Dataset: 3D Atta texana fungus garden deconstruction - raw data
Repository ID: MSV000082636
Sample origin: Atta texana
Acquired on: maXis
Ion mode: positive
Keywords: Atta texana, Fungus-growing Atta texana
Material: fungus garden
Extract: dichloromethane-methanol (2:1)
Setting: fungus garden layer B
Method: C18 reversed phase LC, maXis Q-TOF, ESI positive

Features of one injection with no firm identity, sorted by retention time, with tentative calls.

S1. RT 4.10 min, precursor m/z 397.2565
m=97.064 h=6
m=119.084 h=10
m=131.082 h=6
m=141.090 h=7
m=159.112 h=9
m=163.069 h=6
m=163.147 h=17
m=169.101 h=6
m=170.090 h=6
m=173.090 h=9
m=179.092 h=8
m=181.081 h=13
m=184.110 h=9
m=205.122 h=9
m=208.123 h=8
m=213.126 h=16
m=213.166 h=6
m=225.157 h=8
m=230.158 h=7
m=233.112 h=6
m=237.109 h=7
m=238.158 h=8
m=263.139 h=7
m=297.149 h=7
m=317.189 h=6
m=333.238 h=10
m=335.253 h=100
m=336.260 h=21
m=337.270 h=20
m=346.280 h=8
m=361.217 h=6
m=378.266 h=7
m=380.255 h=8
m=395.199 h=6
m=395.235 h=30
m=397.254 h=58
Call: Small ions: 169.101 C13H13+, 131.082 C5H11N2O2+. No confident formula. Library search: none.

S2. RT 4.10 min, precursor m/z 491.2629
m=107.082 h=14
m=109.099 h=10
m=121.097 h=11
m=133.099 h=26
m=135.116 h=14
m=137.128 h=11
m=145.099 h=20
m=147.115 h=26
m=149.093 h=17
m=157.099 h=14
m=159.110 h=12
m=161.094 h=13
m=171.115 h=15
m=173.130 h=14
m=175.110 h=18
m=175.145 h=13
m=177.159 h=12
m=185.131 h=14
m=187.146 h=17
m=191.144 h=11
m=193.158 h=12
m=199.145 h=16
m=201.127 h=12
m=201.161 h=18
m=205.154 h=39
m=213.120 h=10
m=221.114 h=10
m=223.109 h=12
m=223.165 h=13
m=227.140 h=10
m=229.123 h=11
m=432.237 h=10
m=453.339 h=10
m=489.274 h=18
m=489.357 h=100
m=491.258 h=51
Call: Small ions: 135.116 C10H15+, 121.097 C4H13N2O2+. No confident formula. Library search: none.

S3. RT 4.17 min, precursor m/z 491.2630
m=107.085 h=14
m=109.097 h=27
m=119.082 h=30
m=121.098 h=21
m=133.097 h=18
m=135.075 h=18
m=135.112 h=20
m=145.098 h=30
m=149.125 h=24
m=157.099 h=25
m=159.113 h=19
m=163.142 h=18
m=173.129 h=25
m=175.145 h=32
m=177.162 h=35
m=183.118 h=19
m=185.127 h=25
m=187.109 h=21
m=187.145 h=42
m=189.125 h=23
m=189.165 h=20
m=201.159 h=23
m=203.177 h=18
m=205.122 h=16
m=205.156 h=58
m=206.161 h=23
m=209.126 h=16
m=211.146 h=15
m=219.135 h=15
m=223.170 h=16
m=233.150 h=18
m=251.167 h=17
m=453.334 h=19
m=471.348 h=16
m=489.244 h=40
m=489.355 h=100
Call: Tentative composition C25H40NaO8+. A better scan would help confirm this.
